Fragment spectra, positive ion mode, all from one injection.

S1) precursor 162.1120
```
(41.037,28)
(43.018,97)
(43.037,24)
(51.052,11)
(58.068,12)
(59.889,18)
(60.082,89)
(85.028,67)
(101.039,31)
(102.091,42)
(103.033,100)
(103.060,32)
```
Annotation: Ion formula C7H16NO3+; adduct and structure open. RT = 3.2 min

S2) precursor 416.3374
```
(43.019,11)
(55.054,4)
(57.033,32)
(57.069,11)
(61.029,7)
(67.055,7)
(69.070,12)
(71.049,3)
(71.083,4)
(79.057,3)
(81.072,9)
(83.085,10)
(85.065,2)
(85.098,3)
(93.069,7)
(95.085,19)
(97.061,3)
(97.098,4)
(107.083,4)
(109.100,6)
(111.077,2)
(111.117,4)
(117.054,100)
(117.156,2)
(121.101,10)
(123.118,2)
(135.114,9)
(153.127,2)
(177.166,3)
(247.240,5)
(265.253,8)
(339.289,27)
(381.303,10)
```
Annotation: Tentative composition C23H46NO5+. RT = 3.2 min.
Peaks: 339.289 C21H39O3+ (C2H7NO2 lost); 265.253 C18H33O+; 121.101 C9H13+; 117.054 C5H9O3+; 111.117 C8H15+; 109.100 C8H13+; 95.085 C7H11+; 93.069 C7H9+; 83.085 C6H11+; 69.070 C5H9+; 67.055 C5H7+; 61.029 C2H5O2+; 57.069 C4H9+; 57.033 C3H5O+; 43.019 C2H3O+

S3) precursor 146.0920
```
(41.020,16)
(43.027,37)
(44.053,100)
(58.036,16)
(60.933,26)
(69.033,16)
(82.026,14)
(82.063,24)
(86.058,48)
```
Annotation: Likely formula C5H11N3O2 ([M+H]+, ion C5H12N3O2+). Much of the strong signal is not assigned to this ion. RT = 3.3 min

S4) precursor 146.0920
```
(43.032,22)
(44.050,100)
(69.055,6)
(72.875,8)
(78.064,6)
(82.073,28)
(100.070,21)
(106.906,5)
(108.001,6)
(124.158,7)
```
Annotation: Tentative composition C5H12N3O2+. A better scan would help confirm this. RT = 3.4 min.
Peaks: 44.050 C2H6N+

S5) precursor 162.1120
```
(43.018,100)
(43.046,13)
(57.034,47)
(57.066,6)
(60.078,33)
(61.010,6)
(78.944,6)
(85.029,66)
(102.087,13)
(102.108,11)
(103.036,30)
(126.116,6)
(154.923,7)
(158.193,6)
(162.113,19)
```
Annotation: Ion formula C7H16NO3+; adduct and structure open. A better scan would help confirm this. RT = 3.5 min.
Peaks: 162.113 precursor; 85.029 C4H5O2+ (C3H11NO lost); 57.034 C3H5O+; 43.018 C2H3O+

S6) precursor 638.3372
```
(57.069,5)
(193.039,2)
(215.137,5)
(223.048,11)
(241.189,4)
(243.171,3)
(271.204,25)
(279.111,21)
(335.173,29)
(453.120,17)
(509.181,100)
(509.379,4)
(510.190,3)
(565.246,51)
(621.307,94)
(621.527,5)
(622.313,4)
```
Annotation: Tentative composition C33H54NO7P2+. RT = 3.6 min.
Candidates for C33H50O7P2 [M+NH4]+, with the chance of each: CC(C)(C)c1ccc(OP2OCC3(CO2)COP(=O)(Oc2ccc(C(C)(C)C)cc2C(C)(C)C)OC3)c(C(C)(C)C)c1: 0.39; something else: 0.61
Peaks: 621.307 C33H51O7P2+ (NH3 lost); 565.246 C29H43O7P2+ (C4H11N lost); 509.181 C25H35O7P2+; 453.120 C21H27O7P2+; 279.111 C8H25O6P2+; 271.204 C19H27O+; 223.048 C4H17O6P2+; 57.069 C4H9+

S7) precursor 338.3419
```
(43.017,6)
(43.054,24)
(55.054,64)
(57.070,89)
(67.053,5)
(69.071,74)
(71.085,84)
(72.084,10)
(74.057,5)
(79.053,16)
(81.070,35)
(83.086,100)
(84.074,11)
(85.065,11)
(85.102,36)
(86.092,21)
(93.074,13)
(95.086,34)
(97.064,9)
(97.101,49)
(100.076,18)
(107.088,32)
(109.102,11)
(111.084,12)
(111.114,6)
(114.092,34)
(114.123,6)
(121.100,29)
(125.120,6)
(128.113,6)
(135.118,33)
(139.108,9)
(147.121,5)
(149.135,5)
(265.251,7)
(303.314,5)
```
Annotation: Probably FA 22:1 amide, C22H43NO, as [M+H]+. RT = 3.7 min.
Peaks: 265.251 C18H33O+ (C4H11N lost); 135.118 C10H15+; 121.100 C9H13+; 114.092 C6H12NO+; 109.102 C8H13+; 100.076 C5H10NO+; 97.101 C7H13+; 97.064 C6H9O+; 95.086 C7H11+; 85.065 C5H9O+; 83.086 C6H11+; 81.070 C6H9+; 79.053 C6H7+; 71.085 C5H11+; 69.071 C5H9+; 67.053 C5H7+; 57.070 C4H9+; 55.054 C4H7+; 43.054 C3H7+; 43.017 C2H3O+

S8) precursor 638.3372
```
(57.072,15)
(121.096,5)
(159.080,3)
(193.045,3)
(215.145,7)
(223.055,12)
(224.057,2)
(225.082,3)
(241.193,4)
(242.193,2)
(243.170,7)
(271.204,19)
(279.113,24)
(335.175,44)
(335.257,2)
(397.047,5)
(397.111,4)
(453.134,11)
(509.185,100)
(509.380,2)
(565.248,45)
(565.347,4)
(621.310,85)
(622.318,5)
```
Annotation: Tentative composition C33H54NO7P2+. RT = 3.8 min.
Candidates for C33H50O7P2 [M+NH4]+, with the chance of each: CC(C)(C)c1ccc(OP2OCC3(CO2)COP(=O)(Oc2ccc(C(C)(C)C)cc2C(C)(C)C)OC3)c(C(C)(C)C)c1: 0.39; something else: 0.61
Peaks: 621.310 C33H51O7P2+ (NH3 lost); 565.248 C29H43O7P2+ (C4H11N lost); 509.185 C25H35O7P2+; 271.204 C19H27O+

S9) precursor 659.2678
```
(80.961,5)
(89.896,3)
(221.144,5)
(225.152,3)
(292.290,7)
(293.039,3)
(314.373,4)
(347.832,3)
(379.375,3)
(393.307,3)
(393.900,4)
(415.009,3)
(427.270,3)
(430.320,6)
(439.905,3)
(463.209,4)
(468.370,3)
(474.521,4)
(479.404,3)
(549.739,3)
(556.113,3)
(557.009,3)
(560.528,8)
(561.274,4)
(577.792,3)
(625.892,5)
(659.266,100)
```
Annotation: Tentative composition C33H50KO7P2+. Another ion of the same compound would help confirm this. RT = 3.8 min

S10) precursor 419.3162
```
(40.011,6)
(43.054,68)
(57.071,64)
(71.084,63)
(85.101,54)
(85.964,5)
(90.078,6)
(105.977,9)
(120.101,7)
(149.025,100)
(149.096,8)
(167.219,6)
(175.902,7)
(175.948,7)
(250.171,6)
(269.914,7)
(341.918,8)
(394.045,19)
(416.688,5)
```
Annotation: Likely formula C26H42O4 ([M+H]+, ion C26H43O4+). Likely class: Benzene and substituted derivatives. A better scan would help confirm this. RT = 3.9 min.
Candidates for C26H42O4 [M+H]+, with the chance of each: Bis(3,5,5-trimethylhexyl) phthalate, CC(CCOC(=O)c1ccccc1C(=O)OCCC(C)CC(C)(C)C)CC(C)(C)C: 0.14; Diisononyl phthalate, CC(C)CCCCCCOC(=O)c1ccccc1C(=O)OCCCCCCC(C)C: 0.04; something else: 0.82
Peaks: 149.096 C10H13O+; 85.101 C6H13+; 71.084 C5H11+; 57.071 C4H9+; 43.054 C3H7+

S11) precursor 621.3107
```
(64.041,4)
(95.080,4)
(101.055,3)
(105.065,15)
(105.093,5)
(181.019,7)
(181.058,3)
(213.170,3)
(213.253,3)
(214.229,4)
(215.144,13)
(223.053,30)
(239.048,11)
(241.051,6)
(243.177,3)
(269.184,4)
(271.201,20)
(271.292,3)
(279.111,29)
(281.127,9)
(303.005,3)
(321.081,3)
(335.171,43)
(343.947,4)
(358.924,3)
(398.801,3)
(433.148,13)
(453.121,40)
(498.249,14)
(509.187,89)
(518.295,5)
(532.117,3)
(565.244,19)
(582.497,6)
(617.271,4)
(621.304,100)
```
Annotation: Likely formula C33H50O7P2 ([M+H]+, ion C33H51O7P2+). Likely class: Benzene and substituted derivatives. RT = 3.9 min.
Candidates for C33H50O7P2 [M+H]+, with the chance of each: CC(C)(C)c1ccc(OP2OCC3(CO2)COP(=O)(Oc2ccc(C(C)(C)C)cc2C(C)(C)C)OC3)c(C(C)(C)C)c1: 0.30; CC(C)(C)c1ccc(OP2(=O)OCC3(CO2)COP(=O)(c2ccc(C(C)(C)C)cc2C(C)(C)C)OC3)c(C(C)(C)C)c1 (in silico): 0.04; something else: 0.66
Peaks: 621.304 precursor; 565.244 C29H43O7P2+ (C4H8 lost); 509.187 C25H35O7P2+; 453.121 C21H27O7P2+; 335.171 C12H33O6P2+; 281.127 C15H22O3P+; 215.144 C15H19O+

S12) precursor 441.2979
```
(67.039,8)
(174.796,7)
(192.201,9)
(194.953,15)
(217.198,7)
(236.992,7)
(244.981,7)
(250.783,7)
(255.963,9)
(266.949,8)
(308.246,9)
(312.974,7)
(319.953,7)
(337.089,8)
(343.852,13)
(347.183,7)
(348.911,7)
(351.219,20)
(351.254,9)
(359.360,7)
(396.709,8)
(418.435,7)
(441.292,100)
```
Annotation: Tentative composition C26H42NaO4+. Another ion of the same compound would help confirm this. RT = 4.0 min

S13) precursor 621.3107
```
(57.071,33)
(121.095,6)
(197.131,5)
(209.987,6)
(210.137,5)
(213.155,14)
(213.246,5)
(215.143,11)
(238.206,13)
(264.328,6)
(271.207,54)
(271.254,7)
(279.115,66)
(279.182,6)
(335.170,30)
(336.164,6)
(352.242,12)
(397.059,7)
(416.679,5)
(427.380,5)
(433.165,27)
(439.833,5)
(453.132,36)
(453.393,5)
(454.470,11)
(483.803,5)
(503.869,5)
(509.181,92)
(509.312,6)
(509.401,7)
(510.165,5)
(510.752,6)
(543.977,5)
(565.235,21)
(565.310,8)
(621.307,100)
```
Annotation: Likely formula C33H50O7P2 ([M+H]+, ion C33H51O7P2+). A better scan would help confirm this. RT = 4.0 min.
Candidates for C33H50O7P2 [M+H]+, with the chance of each: CC(C)(C)c1ccc(OP2OCC3(CO2)COP(=O)(Oc2ccc(C(C)(C)C)cc2C(C)(C)C)OC3)c(C(C)(C)C)c1: 0.29; CC(C)(C)c1ccc(OP2(=O)OCC3(CO2)COP(=O)(c2ccc(C(C)(C)C)cc2C(C)(C)C)OC3)c(C(C)(C)C)c1 (in silico): 0.03; something else: 0.68
Peaks: 621.307 precursor; 509.181 C25H35O7P2+; 433.165 C23H31O4P2+; 397.059 C17H19O7P2+; 215.143 C15H19O+; 197.131 C15H17+; 57.071 C4H9+

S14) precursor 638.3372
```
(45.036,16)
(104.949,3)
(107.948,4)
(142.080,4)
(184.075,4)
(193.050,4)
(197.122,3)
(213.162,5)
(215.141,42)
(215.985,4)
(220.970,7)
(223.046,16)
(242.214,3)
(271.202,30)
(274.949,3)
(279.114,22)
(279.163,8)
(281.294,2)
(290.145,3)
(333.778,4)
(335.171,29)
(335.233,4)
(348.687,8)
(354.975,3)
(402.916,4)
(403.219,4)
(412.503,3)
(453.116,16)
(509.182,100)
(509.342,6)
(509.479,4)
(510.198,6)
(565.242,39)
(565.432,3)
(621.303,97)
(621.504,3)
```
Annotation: Tentative composition C33H54NO7P2+. RT = 4.1 min.
Candidates for C33H50O7P2 [M+NH4]+, with the chance of each: CC(C)(C)c1ccc(OP2OCC3(CO2)COP(=O)(Oc2ccc(C(C)(C)C)cc2C(C)(C)C)OC3)c(C(C)(C)C)c1: 0.39; something else: 0.61
Peaks: 621.303 C33H51O7P2+ (NH3 lost); 565.242 C29H43O7P2+ (C4H11N lost); 509.182 C25H35O7P2+; 271.202 C19H27O+; 215.141 C15H19O+; 213.162 C16H21+; 184.075 C12H10NO+

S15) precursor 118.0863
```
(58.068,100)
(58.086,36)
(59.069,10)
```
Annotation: Ion formula C5H12NO2+; adduct and structure open. Much of the strong signal is not assigned to this ion. RT = 4.2 min

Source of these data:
Preparation in this study: Urine frozen at -80 C; analysed by Q-TOF LC-MS/MS in positive mode; pooled group samples injected at two volumes.
Run type: pooled QC
Method: Q-TOF LC-MS/MS positive mode
Dataset: Metabolomics Workbench ST000329 - GNPS - Minimal change disease and focal segmental sclerosis in urine
